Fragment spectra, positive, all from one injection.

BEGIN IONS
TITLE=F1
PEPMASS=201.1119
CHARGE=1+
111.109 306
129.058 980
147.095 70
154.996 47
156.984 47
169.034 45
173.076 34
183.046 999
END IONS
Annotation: Best ion formula, uncertain: C10H17O4+. This scan alone may not settle the call. Some main peaks are unassigned, so the spectrum may be mixed. RT = 5.4 min

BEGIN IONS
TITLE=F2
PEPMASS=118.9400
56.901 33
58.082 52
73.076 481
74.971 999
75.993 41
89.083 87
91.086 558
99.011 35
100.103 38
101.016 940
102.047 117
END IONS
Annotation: Likely inorganic or metal-containing ion. This scan alone may not settle the call. (p = 0.78). RT = 5.4 min

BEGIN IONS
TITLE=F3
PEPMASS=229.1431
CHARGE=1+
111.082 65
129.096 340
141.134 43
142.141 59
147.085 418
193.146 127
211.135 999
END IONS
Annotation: Likely formula C12H20O4 ([M+H]+, ion C12H21O4+). RT = 5.4 min

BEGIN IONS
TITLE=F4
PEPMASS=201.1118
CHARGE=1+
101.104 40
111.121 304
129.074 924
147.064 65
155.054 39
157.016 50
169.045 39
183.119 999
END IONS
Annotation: Best ion formula, uncertain: C10H17O4+. This scan alone may not settle the call. Some main peaks are unassigned, so the spectrum may be mixed. RT = 5.4 min

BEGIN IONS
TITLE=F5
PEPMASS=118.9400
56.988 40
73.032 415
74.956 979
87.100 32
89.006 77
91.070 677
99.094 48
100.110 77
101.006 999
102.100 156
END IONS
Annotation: Likely inorganic or metal-containing ion. This scan alone may not settle the call. (p = 0.78). RT = 5.4 min

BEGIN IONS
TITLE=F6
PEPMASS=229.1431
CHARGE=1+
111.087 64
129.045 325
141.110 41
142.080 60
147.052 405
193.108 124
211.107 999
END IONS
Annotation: Best ion formula, uncertain: C12H21O4+. This scan alone may not settle the call. Some main peaks are unassigned, so the spectrum may be mixed. RT = 5.4 min

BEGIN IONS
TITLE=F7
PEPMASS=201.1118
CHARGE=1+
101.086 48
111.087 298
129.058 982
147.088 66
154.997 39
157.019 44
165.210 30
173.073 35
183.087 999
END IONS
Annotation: Best ion formula, uncertain: C10H17O4+. This scan alone may not settle the call. Some main peaks are unassigned, so the spectrum may be mixed. RT = 5.4 min

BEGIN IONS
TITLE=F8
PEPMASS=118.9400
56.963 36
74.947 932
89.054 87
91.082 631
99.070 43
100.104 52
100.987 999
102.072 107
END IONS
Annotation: Likely inorganic or metal-containing ion. This scan alone may not settle the call. (p = 0.78). RT = 5.4 min

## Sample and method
Organism or sample type: Homo sapiens
Mass spectrometer: LTQ Orbitrap Velos (Thermo Scientific)
Material: maternal plasma
Title: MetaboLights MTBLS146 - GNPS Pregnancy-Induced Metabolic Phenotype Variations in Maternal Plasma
